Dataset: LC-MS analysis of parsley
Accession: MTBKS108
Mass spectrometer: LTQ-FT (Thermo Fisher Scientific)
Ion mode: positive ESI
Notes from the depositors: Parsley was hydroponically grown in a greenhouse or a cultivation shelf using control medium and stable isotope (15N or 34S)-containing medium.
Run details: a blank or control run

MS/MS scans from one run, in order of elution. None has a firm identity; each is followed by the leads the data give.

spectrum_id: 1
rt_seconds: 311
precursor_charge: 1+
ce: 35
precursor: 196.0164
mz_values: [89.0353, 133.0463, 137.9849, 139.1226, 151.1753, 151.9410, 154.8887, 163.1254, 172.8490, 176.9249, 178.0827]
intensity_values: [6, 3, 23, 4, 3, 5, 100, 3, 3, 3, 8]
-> Likely inorganic or metal-containing ion. This scan alone may not settle the call.

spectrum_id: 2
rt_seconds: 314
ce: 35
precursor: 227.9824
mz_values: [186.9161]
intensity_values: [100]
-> Likely inorganic or metal-containing ion.

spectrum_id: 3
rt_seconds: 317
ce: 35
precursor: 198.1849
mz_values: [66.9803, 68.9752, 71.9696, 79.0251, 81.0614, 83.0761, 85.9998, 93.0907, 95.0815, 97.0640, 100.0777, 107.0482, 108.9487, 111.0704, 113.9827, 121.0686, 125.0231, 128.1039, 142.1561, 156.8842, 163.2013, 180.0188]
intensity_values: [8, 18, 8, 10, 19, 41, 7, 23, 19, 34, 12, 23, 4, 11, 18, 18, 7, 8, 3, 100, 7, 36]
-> Tentative composition C12H24NO+. Much of the strong signal is not assigned to this ion.

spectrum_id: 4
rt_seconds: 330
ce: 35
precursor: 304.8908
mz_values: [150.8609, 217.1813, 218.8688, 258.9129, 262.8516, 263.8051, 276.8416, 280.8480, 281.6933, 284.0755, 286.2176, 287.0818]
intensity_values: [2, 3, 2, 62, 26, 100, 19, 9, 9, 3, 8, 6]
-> Likely inorganic or metal-containing ion.

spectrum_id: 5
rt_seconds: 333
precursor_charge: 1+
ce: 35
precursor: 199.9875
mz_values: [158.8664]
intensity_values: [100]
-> Likely inorganic or metal-containing ion. This scan alone may not settle the call. The spectrum may be mixed.

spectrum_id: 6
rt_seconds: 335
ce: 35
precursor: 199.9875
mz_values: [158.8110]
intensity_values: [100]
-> Likely inorganic or metal-containing ion. This scan alone may not settle the call.

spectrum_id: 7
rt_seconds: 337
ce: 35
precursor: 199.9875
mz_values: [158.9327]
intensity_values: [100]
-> Likely inorganic or metal-containing ion.

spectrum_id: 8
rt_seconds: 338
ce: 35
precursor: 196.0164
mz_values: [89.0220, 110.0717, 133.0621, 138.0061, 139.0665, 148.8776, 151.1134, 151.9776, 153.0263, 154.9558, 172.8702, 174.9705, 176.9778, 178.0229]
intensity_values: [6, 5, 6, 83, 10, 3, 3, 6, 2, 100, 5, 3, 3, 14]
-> Likely inorganic or metal-containing ion. This scan alone may not settle the call.
